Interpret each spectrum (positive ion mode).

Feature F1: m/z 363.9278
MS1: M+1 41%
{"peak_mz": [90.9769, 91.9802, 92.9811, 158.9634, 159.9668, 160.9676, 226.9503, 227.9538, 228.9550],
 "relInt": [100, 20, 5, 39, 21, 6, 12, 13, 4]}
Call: Likely inorganic or metal-containing ion. Retention 1.2 min. Collision energy 30.

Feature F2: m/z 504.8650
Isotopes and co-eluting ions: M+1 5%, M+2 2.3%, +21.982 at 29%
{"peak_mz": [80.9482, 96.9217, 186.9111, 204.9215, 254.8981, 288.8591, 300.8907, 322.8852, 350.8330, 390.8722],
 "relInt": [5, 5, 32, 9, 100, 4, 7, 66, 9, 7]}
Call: Likely inorganic or metal-containing ion. Retention 1.2 min. Collision energy 30.

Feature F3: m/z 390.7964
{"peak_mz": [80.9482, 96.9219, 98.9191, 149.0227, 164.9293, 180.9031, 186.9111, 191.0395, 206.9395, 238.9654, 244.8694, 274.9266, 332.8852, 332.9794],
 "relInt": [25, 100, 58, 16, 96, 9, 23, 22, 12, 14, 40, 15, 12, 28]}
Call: Likely inorganic or metal-containing ion. The spectrum may be mixed. Retention 1.3 min. Collision energy 30.

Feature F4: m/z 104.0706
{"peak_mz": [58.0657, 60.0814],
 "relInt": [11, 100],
 "assignment": ["C3H8N+ (loss of CH2O2)", "C3H10N+ (loss of CO2)"]}
Call: C4H10NO2+; most likely C4H9NO2 as [M+H]+. No structure assigned. The spectrum may be mixed. Retention 1.4 min. Collision energy 30.

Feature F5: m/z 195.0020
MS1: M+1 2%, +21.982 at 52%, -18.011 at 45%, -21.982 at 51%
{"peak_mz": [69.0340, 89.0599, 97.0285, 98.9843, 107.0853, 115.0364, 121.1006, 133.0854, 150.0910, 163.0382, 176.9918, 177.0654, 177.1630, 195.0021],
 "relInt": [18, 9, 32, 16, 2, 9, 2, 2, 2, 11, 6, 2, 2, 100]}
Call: C3H9NaO6P+; most likely C3H9O6P as [M+Na]+. No structure assigned. Retention 1.4 min. Collision energy 30.

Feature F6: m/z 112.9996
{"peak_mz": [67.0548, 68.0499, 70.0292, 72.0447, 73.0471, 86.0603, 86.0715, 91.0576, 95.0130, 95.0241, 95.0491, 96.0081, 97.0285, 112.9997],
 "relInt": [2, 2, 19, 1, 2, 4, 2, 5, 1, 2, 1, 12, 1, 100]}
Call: Formula: undetermined. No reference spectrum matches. Retention 1.4 min. Collision energy 30.

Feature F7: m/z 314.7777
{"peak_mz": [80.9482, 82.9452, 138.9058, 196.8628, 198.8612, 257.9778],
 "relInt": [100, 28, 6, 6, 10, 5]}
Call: Likely inorganic or metal-containing ion. Retention 1.5 min. Collision energy 30.

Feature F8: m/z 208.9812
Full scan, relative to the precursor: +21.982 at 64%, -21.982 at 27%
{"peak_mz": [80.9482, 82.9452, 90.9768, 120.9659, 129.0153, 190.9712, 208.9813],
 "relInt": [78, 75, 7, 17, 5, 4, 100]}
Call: Composition C3H7NaO7P+; not identified further. Much of the strong signal is not assigned to this ion. Retention 1.5 min. Collision energy 30.

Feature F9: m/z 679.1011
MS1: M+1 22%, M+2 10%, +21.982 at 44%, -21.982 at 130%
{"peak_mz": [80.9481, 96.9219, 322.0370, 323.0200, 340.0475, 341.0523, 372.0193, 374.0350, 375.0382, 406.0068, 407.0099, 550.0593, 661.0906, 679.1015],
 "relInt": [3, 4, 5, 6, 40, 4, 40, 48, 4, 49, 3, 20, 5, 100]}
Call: Ranked ion formulas (unconfirmed): C31H23N2O16+ (score 0.09, explains 88%). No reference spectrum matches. Retention 1.5 min. Collision energy 30.

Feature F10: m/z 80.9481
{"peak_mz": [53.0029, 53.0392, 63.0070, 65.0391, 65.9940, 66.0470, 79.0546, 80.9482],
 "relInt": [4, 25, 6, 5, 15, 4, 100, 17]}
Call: Formula: undetermined. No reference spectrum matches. The spectrum may be mixed. Retention 1.8 min. Collision energy 30.

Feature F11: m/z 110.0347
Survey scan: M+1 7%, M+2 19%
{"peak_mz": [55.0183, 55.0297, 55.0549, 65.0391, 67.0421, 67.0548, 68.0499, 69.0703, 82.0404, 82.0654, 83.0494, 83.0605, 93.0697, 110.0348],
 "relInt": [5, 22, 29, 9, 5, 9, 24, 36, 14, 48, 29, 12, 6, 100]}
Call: Composition C4H4N3O+; not identified further. May be an in-source fragment. Retention 2.2 min. Collision energy 30.

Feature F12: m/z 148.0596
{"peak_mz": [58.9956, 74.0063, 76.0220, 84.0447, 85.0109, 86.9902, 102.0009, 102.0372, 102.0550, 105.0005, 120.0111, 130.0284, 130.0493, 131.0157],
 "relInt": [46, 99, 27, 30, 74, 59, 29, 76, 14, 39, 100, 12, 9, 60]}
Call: Composition C5H10NO4+; not identified further. Much of the strong signal is not assigned to this ion. The spectrum may be mixed. Retention 2.4 min. Collision energy 30.

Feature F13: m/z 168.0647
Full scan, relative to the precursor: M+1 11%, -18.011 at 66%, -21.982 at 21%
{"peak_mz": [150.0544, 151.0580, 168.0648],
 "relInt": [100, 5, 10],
 "assignment": ["C8H8NO2+ (loss of H2O)", "", "precursor"]}
Call: Tentatively Pyridoxal, Cc1ncc(CO)c(C=O)c1O (C8H9NO3, [M+H]+). Retention 2.4 min. Collision energy 30.
Chance of each structure for C8H9NO3 [M+H]+: 0.52 Pyridoxal, Cc1ncc(CO)c(C=O)c1O; 0.48 something else

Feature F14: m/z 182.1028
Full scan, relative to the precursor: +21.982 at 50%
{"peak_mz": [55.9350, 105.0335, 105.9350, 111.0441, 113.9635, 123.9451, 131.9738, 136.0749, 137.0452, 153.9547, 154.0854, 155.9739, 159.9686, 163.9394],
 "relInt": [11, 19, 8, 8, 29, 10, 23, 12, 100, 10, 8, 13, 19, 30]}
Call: Precursor loses C2H7N to 137.0452. Small ions: 137.0452 C5H5N4O+. Formula: undetermined. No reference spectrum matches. Retention 2.8 min. Collision energy 30.

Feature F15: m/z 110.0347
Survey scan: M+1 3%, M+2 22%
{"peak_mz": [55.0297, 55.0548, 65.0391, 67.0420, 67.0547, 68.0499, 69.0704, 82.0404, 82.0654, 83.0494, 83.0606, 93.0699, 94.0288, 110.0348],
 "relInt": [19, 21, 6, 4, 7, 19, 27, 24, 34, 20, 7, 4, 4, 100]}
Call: Ion formula probably C4H4N3O+. The call may need more than this one scan. Retention 3.0 min. Collision energy 30.

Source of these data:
Sample origin: Homo sapiens
Genotype: SIRT3 knockdown (shSIRT3)
Time: 72 h pyruvate deprivation
Material: colorectal cancer cells
Strain: RKO
Method: positive mode, HSS T3 reversed phase
Treatment: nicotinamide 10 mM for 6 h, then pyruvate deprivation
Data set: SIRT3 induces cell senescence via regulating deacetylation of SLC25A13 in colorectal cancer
